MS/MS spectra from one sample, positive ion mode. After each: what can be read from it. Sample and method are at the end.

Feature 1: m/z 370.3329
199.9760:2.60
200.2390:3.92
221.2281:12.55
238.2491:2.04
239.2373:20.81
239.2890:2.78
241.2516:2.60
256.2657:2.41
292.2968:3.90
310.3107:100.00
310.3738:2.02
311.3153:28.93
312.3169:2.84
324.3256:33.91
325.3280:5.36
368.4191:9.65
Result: Ion formula probably C22H44NO3+. A better scan would help confirm this. It comes off at 8.8 min.
Annotated peaks: m/z 239.2373 C16H31O+; m/z 310.3107 C20H40NO+ (loss of C2H4O2); m/z 324.3256 C21H42NO+ (loss of CH2O2)

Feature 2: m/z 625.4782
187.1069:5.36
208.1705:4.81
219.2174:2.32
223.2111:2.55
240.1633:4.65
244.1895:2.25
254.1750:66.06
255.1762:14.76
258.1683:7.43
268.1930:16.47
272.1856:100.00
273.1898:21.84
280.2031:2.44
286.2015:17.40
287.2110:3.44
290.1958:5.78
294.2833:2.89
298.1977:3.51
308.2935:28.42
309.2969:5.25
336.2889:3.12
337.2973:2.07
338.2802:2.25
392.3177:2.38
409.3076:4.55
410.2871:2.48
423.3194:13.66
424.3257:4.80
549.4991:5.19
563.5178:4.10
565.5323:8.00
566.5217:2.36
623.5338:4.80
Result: Ion formula probably C35H65N2O7+. A better scan would help confirm this. It comes off at 8.9 min.
Annotated peaks: m/z 187.1069 C8H15N2O3+; m/z 254.1750 C14H24NO3+; m/z 268.1930 C18H24N2+•; m/z 272.1856 C14H26NO4+; m/z 286.2015 C15H28NO4+; m/z 290.1958 C14H28NO5+; m/z 308.2935 C20H38NO+; m/z 409.3076 C23H41N2O4+; m/z 424.3257 C21H46NO7+

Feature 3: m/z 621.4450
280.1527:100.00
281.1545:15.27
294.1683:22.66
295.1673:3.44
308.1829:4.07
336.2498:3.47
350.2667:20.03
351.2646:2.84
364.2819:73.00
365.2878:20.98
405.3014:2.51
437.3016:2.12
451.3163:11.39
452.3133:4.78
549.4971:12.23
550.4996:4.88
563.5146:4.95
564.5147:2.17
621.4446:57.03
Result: Tentative formulas, best first: C35H61N2O7+ (score 0.09, explains 83%). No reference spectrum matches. It comes off at 8.8 min.

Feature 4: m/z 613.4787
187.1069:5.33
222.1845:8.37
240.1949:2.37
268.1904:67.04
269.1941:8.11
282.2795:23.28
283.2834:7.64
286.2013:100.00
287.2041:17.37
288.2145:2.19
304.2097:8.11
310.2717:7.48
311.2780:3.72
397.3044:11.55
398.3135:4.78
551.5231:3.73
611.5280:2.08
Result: Ion formula probably C34H65N2O7+. It comes off at 9.0 min.
Annotated peaks: m/z 187.1069 C8H15N2O3+; m/z 222.1845 C14H24NO+; m/z 268.1904 C15H26NO3+; m/z 282.2795 C18H36NO+; m/z 286.2013 C15H28NO4+; m/z 397.3044 C22H41N2O4+

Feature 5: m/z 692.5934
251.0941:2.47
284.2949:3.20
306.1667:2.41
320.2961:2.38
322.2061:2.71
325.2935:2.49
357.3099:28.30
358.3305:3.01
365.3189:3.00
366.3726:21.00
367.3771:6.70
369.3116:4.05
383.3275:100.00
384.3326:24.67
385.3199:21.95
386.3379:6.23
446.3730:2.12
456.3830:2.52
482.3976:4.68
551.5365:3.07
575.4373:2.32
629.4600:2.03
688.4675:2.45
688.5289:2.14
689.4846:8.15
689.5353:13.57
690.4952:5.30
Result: Tentative formulas, best first: C41H78N3O5+ (score 0.47, explains 73%). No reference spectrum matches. It comes off at 9.7 min.

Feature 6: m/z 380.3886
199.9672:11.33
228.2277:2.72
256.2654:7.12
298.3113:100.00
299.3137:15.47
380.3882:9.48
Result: Likely formula C25H49NO ([M+H]+, ion C25H50NO+). It comes off at 10.0 min.
Annotated peaks: m/z 298.3113 C19H40NO+ (loss of C6H10); m/z 380.3882 precursor

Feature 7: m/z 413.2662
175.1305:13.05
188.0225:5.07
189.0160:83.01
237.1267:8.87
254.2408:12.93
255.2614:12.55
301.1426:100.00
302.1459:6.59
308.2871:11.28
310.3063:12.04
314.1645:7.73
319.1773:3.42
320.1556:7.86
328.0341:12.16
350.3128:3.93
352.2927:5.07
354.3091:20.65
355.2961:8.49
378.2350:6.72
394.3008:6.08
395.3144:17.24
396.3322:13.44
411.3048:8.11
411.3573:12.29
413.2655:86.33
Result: Ion formula C24H38NaO4+; adduct and structure open. It comes off at 9.3 min.

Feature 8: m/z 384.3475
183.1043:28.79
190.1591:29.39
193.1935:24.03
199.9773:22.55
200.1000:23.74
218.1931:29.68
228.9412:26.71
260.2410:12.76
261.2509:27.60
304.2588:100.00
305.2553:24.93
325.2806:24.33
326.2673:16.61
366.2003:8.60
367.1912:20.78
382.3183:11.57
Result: Ion formula C23H46NO3+; adduct and structure open. A better scan would help confirm this. Some main peaks are unassigned, so the spectrum may be mixed. It comes off at 9.0 min.

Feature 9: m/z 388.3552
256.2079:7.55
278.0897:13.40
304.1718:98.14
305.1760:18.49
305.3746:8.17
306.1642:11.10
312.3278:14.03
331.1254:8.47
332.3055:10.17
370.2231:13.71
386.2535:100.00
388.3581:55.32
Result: Ion formula probably C26H46NO+. A better scan would help confirm this. Some main peaks are unassigned, so the spectrum may be mixed. It comes off at 9.7 min.

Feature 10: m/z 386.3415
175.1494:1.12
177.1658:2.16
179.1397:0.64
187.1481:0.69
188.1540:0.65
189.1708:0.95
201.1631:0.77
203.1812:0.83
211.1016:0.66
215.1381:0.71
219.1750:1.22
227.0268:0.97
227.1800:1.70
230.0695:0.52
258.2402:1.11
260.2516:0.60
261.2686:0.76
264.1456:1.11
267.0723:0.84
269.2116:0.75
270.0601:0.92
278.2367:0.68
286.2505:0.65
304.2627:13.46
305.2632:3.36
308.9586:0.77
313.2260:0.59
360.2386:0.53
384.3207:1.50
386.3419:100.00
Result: Ion formula probably C26H44NO+. It comes off at 9.2 min.
Annotated peaks: m/z 187.1481 C14H19+; m/z 201.1631 C15H21+; m/z 219.1750 C15H23O+; m/z 227.1800 C17H23+; m/z 304.2627 C20H34NO+ (loss of C6H10); m/z 386.3419 precursor

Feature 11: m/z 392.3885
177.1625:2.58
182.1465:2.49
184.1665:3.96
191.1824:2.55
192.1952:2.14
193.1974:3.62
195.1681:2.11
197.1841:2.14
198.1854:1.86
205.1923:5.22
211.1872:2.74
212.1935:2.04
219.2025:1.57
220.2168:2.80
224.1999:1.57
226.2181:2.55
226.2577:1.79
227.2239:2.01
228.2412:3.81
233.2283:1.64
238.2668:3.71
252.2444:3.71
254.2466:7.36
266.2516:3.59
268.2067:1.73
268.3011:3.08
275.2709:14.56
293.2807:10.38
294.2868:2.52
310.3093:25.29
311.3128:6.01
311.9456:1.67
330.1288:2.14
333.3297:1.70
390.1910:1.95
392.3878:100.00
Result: Ion formula probably C26H50NO+. It comes off at 9.7 min.

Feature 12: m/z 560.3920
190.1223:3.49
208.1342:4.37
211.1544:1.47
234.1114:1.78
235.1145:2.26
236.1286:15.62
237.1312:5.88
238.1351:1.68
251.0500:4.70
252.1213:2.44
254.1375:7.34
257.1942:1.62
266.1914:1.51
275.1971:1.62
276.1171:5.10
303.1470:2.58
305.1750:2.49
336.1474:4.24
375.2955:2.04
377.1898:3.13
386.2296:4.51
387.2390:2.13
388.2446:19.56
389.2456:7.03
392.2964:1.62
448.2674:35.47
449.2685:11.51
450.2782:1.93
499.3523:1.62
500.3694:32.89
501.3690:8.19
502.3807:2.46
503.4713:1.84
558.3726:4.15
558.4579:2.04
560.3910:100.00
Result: Likely formula C31H55NO6 ([M+Na]+, ion C31H55NNaO6+). It comes off at 9.3 min.
Annotated peaks: m/z 190.1223 C12H16NO+; m/z 234.1114 C13H16NO3+; m/z 236.1286 C13H18NO3+; m/z 252.1213 C11H19NNaO4+; m/z 254.1375 C13H20NO4+; m/z 266.1914 C19H24N+; m/z 275.1971 C16H28NaO2+; m/z 305.1750 C18H25O4+; m/z 386.2296 C21H33NNaO4+; m/z 388.2446 C21H35NNaO4+; m/z 448.2674 C23H39NNaO6+; m/z 500.3694 C29H51NNaO4+ (loss of C2H4O2); m/z 560.3910 precursor

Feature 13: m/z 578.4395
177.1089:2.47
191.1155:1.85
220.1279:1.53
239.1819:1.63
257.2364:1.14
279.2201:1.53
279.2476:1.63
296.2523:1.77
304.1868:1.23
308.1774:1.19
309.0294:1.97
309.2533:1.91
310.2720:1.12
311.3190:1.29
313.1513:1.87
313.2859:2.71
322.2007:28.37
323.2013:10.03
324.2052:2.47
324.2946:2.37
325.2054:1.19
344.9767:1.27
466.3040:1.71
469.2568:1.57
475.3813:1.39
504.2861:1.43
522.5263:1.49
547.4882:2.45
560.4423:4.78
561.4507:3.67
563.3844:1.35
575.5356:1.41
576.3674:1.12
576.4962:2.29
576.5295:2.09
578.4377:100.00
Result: Ion formula C32H61NNaO6+; adduct and structure open. This ion alone may not settle the call. It comes off at 10.1 min.

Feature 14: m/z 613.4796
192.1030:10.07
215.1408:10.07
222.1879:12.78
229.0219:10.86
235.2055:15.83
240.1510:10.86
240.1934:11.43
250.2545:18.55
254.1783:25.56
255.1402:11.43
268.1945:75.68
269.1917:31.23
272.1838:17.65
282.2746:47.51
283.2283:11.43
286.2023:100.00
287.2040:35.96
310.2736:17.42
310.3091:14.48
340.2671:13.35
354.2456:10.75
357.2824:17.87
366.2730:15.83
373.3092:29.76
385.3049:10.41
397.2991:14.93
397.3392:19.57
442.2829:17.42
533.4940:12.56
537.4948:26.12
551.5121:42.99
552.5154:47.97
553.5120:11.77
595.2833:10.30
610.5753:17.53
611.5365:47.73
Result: Ion formula probably C39H65O5+. A better scan would help confirm this. Some main peaks are unassigned, so the spectrum may be mixed. It comes off at 9.0 min.

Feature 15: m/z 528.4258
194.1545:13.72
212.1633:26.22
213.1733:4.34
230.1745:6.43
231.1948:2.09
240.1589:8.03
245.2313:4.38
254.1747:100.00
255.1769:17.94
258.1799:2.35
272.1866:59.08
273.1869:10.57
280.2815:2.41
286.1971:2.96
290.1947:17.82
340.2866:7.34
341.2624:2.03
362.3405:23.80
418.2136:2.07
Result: Ion formula probably C30H58NO6+. It comes off at 9.6 min.
Annotated peaks: m/z 194.1545 C12H20NO+; m/z 212.1633 C12H22NO2+; m/z 230.1745 C12H24NO3+; m/z 240.1589 C13H22NO3+; m/z 254.1747 C14H24NO3+; m/z 272.1866 C14H26NO4+; m/z 290.1947 C14H28NO5+; m/z 362.3405 C24H44NO+

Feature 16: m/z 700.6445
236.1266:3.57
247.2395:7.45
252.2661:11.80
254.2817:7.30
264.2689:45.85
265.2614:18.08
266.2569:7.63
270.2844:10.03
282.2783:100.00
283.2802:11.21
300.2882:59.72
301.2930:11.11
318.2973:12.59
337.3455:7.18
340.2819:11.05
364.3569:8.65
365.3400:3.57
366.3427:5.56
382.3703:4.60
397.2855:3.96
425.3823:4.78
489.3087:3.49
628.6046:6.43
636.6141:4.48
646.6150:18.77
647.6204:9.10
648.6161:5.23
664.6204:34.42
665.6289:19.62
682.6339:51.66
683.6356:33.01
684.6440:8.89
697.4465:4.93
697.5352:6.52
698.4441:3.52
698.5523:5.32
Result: Likely formula C42H85NO6 ([M+H]+, ion C42H86NO6+). It comes off at 10.0 min.
Annotated peaks: m/z 264.2689 C18H34N+; m/z 282.2783 C18H36NO+; m/z 300.2882 C18H38NO2+; m/z 337.3455 C23H45O+; m/z 364.3569 C24H46NO+; m/z 628.6046 C42H78NO2+ (loss of H8O4); m/z 646.6150 C42H80NO3+ (loss of 3 H2O); m/z 664.6204 C42H82NO4+ (loss of 2 H2O); m/z 682.6339 C42H84NO5+ (loss of H2O)

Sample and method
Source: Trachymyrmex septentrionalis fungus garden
Acquired on: maXis
Sample: extract: dichloromethane/methanol; material: fungus garden; method: C18 reversed phase, ESI, maXis Q-TOF
Data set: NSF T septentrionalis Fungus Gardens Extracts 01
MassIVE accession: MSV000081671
